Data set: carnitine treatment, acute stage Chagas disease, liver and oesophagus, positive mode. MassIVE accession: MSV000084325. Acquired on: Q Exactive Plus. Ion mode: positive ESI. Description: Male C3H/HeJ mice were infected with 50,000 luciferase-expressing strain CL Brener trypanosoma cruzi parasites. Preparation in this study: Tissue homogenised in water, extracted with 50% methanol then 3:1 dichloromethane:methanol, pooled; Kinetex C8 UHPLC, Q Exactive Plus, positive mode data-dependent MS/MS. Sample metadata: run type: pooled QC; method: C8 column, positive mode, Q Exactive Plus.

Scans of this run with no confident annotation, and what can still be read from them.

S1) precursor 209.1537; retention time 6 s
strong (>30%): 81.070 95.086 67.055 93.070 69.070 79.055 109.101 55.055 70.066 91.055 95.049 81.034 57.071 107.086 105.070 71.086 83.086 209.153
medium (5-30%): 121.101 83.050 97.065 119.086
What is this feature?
Fragments with one fitting formula: 109.101 C8H13+, 95.086 C7H11+, 93.070 C7H9+, 81.070 C6H9+, 79.055 C6H7+, 69.070 C5H9+, 67.055 C5H7+, 55.055 C4H7+.

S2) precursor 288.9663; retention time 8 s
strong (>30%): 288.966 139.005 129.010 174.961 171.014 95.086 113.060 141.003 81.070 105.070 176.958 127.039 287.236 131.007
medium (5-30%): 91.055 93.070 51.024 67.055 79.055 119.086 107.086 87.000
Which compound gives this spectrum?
Fragments with one fitting formula: 81.070 C6H9+, 79.055 C6H7+, 67.055 C5H7+, 51.024 C4H3+.

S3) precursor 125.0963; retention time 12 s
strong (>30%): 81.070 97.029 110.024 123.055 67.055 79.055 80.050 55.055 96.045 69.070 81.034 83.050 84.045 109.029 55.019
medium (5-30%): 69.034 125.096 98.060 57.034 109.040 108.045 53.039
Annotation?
Mass differences fit C3H6 to 83.050, C2H6O to 79.055, C4H8 to 69.034, C5H8 to 57.034. Fragments with one fitting formula: 83.050 C5H7O+, 81.070 C6H9+, 81.034 C5H5O+, 80.050 C5H6N+, 79.055 C6H7+, 69.070 C5H9+, 67.055 C5H7+, 55.055 C4H7+.

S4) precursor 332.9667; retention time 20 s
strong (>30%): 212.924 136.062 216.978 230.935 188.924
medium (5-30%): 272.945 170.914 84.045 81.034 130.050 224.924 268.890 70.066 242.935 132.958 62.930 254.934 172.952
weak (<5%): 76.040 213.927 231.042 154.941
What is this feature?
Reads as inorganic or metal-containing ion. Estimated probability 0.65.

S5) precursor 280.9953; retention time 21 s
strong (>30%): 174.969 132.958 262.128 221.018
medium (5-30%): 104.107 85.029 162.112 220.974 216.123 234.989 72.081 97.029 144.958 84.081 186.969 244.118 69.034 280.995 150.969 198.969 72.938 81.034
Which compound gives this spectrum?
Mass differences fit CH2O2 to 234.989, C2H4O2 to 220.974. Fragments with one fitting formula: 85.029 C4H5O2+, 81.034 C5H5O+, 72.081 C4H10N+, 69.034 C4H5O+.

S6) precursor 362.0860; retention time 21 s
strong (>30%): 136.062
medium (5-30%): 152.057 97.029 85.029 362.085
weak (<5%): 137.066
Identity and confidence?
C11H17N5O7P+; most likely C11H16N5O7P as [M+H]+. No structure assigned. Estimated probability 0.92.
Candidates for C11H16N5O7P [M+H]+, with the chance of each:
- 30% COP(=O)(O)OCC1OC(n2cnc3c(N)ncnc32)C(O)C1O
- 6% 2'-O-methyladenosine 5'-monophosphate, COC1C(O)C(COP(=O)(O)O)OC1n1cnc2c(N)ncnc21
- 64% something else

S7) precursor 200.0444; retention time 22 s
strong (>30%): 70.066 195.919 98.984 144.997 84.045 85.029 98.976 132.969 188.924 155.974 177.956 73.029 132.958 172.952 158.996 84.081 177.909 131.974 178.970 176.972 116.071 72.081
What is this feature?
Fragments with one fitting formula: 84.045 C4H6NO+.

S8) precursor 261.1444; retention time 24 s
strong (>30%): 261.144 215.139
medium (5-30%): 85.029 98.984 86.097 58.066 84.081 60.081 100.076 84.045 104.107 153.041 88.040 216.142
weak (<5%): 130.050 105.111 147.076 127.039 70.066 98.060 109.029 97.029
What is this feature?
Mass differences fit CH2O2 to 215.139, C8H13NO5 to 58.066. Fragment formulas: 215.139 C10H19N2O3+, 86.097 C5H12N+, 85.029 C4H5O2+. C11H21N2O5+; most likely C11H20N2O5 as [M+H]+. No structure assigned. Estimated probability 0.76.

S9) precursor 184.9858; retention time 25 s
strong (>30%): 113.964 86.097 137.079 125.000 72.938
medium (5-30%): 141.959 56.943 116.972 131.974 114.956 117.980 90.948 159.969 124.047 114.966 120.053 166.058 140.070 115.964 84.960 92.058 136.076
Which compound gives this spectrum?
Reads as inorganic or metal-containing ion. A better scan would help confirm this. Estimated probability 0.78.

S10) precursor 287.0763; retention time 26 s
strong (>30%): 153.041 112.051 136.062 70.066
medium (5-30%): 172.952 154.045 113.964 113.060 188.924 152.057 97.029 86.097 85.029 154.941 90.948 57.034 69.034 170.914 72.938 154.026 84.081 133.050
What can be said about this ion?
Fragments with one fitting formula: 86.097 C5H12N+, 85.029 C4H5O2+, 84.081 C5H10N+, 70.066 C4H8N+, 69.034 C4H5O+, 57.034 C3H5O+.

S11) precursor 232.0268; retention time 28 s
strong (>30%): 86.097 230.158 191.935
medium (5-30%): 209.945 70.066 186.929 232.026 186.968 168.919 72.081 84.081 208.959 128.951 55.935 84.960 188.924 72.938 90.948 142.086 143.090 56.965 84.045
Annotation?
Fragments with one fitting formula: 84.045 C4H6NO+, 70.066 C4H8N+.

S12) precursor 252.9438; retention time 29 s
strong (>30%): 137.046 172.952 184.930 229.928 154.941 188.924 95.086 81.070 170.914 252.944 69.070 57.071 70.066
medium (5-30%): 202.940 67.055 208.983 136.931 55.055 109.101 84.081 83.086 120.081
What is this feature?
Not annotated.

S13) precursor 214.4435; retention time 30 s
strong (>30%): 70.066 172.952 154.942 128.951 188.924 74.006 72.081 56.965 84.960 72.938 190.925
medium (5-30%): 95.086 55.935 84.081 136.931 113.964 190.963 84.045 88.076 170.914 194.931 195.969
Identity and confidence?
No annotation.

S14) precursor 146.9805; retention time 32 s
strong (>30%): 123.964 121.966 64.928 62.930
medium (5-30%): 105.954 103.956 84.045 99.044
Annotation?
Reads as inorganic or metal-containing ion. Estimated probability 0.80.

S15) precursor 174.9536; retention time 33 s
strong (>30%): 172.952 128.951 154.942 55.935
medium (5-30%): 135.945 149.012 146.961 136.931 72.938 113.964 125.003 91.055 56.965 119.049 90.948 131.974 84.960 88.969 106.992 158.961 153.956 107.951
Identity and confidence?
Not annotated.

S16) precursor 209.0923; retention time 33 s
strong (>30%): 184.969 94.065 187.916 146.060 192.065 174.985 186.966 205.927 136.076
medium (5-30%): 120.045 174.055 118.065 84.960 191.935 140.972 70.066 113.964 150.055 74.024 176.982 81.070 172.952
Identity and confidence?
Mass differences fit NH3 to 192.065, H2O + NH3 to 174.055. Assigned ions: 146.060 C9H8NO+, 94.065 C6H8N+. Best ion formula, uncertain: C10H13N2O3+. Much of the strong signal is not assigned to this ion.

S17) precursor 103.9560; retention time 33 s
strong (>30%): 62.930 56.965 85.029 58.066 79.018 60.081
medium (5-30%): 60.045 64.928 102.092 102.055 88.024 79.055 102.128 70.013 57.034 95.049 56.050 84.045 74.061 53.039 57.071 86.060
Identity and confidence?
Unassigned.

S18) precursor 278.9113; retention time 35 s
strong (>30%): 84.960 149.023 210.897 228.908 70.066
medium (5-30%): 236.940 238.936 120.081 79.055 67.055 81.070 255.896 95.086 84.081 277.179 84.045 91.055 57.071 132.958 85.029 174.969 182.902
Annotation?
Fragments with one fitting formula: 70.066 C4H8N+, 67.055 C5H7+, 57.071 C4H9+.

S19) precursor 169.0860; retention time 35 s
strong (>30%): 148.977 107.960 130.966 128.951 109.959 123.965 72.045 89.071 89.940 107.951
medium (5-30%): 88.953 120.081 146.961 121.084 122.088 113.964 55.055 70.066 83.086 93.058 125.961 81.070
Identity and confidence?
Mass differences fit C3H2O3 to 83.086. Fragments with one fitting formula: 120.081 C8H10N+, 89.071 C3H9N2O+, 83.086 C6H11+, 81.070 C6H9+, 55.055 C4H7+.

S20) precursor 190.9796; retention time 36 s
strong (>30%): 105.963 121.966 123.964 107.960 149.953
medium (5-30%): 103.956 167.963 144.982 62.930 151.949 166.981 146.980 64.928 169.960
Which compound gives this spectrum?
Reads as inorganic or metal-containing ion. Estimated probability 0.80.

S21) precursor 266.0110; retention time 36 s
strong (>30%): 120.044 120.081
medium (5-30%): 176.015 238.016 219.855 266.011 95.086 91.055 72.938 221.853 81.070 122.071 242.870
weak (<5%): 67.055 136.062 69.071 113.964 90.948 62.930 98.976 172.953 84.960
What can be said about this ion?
Mass differences fit CO to 238.016. Fragments with one fitting formula: 91.055 C7H7+.

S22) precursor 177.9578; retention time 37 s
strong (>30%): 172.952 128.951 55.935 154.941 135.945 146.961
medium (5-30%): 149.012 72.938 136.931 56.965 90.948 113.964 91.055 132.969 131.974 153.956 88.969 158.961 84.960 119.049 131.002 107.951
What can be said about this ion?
Unassigned.
